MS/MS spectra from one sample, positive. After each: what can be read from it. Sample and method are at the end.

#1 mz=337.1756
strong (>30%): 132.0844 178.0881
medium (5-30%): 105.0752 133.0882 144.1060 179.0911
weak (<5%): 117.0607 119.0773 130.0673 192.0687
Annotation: C17H25N2O5+; most likely C17H24N2O5 as [M+H]+. No structure assigned. Likely class: Carboxylic acids and derivatives. A better scan would help confirm this. Eluted at 2.8 min.
Assigned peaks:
178.0881 = C10H12NO2+
Possible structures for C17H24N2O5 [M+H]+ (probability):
CC(C)CC(NC(=O)C(Cc1ccccc1)NCC(=O)O)C(=O)O: 31%
something else: 69%

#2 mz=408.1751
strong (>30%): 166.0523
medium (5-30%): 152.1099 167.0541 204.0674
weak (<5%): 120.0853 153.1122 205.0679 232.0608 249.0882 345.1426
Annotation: Best ion formula, uncertain: C19H26N3O7+. Eluted at 3.1 min.

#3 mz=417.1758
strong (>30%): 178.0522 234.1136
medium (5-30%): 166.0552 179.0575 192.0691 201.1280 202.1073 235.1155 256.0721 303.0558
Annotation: Best ion formula, uncertain: C20H25N4O6+. Eluted at 3.0 min.
Assigned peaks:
256.0721 = C13H10N3O3+
234.1136 = C13H16NO3+
201.1280 = C14H17O+
192.0691 = C13H8N2+•

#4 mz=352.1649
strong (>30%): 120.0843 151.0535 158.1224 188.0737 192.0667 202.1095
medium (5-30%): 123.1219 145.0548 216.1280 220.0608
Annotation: The ion is C20H22N3O3+. A better scan would help confirm this. Eluted at 3.2 min.

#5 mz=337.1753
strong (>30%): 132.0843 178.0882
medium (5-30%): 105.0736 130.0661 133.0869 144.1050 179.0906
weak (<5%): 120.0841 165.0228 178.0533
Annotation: The ion is C17H25N2O5+. A better scan would help confirm this. Eluted at 2.8 min.

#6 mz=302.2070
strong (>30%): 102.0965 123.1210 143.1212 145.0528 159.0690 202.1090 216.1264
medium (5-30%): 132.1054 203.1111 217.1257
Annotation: The ion is C14H28N3O4+. A better scan would help confirm this. Eluted at 2.9 min.

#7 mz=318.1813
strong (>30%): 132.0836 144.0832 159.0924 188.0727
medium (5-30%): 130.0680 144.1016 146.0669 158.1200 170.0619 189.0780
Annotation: C17H24N3O3+; most likely C17H23N3O3 as [M+H]+. No structure assigned. Likely class: Carboxylic acids and derivatives. Eluted at 3.0 min.
Assigned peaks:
188.0727 = C11H10NO2+
170.0619 = C11H8NO+
159.0924 = C10H11N2+
144.1016 = C7H14NO2+
Possible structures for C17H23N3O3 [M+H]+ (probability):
tryptophylisoleucine, CCC(C)C(NC(=O)C(N)Cc1c[nH]c2ccccc12)C(=O)O: 10%
CC(C)CC(NC(=O)C(N)Cc1c[nH]c2ccccc12)C(=O)O: 8%
something else: 82%

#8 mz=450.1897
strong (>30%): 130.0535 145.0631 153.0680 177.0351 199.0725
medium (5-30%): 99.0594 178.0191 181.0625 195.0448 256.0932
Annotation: C18H32N3O8S+; most likely C18H31N3O8S as [M+H]+. No structure assigned. Likely class: Carboxylic acids and derivatives. Eluted at 2.8 min.
Assigned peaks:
256.0932 = C10H14N3O5+
199.0725 = C8H11N2O4+
181.0625 = C8H9N2O3+
130.0535 = C8H6N2+•

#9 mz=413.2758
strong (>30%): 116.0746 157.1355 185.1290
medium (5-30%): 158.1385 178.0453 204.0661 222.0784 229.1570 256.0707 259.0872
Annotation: Best ion formula, uncertain: C20H37N4O5+. A better scan would help confirm this. Some main peaks are unassigned, so the spectrum may be mixed. Eluted at 3.1 min.

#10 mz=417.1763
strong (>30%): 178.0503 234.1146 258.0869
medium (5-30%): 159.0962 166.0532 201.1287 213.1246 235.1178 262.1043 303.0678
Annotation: No annotation. Eluted at 3.0 min.

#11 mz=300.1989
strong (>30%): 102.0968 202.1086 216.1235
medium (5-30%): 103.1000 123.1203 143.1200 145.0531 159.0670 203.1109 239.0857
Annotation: Reads as magnesium adduct ion (MgC12H31NO4Na+). Eluted at 2.9 min.

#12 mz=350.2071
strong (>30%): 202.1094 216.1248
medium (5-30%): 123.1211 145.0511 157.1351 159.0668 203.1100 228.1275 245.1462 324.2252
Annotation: Best ion formula, uncertain: C18H28N3O4+. A better scan would help confirm this. Eluted at 3.1 min.
Assigned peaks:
216.1248 = C10H18NO4+
202.1094 = C9H16NO4+
159.0668 = C7H11O4+
157.1351 = C8H17N2O+
145.0511 = C6H9O4+
Possible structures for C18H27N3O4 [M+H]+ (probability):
Ala-Phe-Leu, CC(C)CC(NC(=O)C(Cc1ccccc1)NC(=O)C(C)N)C(=O)O: 9%
Ala-Phe-Ile, CCC(C)C(NC(=O)C(Cc1ccccc1)NC(=O)C(C)N)C(=O)O: 5%
something else: 86%

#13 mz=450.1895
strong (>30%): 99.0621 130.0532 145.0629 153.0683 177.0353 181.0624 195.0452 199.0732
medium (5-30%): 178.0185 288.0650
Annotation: C18H32N3O8S+; most likely C18H31N3O8S as [M+H]+. No structure assigned. Likely class: Carboxylic acids and derivatives. Eluted at 2.9 min.
Assigned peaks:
288.0650 = C10H14N3O5S+
199.0732 = C8H11N2O4+
181.0624 = C8H9N2O3+
178.0185 = C5H8NO4S+
130.0532 = C8H6N2+•

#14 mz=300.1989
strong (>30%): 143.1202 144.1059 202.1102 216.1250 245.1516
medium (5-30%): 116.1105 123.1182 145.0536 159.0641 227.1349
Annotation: Small ions: 123.1182 C9H15+. Eluted at 2.8 min.

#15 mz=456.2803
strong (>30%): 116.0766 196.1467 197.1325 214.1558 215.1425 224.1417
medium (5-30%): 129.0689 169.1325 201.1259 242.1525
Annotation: [M+H]+ of C21H37N5O6; a weak lead is Gln-Leu-Val-Pro, CC(C)CC(NC(=O)C(N)CCC(N)=O)C(=O)NC(C(=O)N1CCCC1C(=O)O)C(C)C or something close to it. Eluted at 2.8 min.
Assigned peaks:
215.1425 = C13H17N3+•
214.1558 = C10H20N3O2+
201.1259 = C12H15N3+•
197.1325 = C15H17+
Possible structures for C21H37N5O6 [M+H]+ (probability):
Gln-Leu-Val-Pro, CC(C)CC(NC(=O)C(N)CCC(N)=O)C(=O)NC(C(=O)N1CCCC1C(=O)O)C(C)C: 23%
CCC(C)C(NC(=O)C(N)CCC(N)=O)C(=O)NC(C(=O)N1CCCC1C(=O)O)C(C)C (in silico): 6%
something else: 71%

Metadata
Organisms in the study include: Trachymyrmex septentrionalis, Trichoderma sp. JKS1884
MS platform: maXis
Run details: time: day 2; treatment: Trichoderma sp. JKS1884; material: fungus garden; extract: dichloromethane:methanol 2:1
Data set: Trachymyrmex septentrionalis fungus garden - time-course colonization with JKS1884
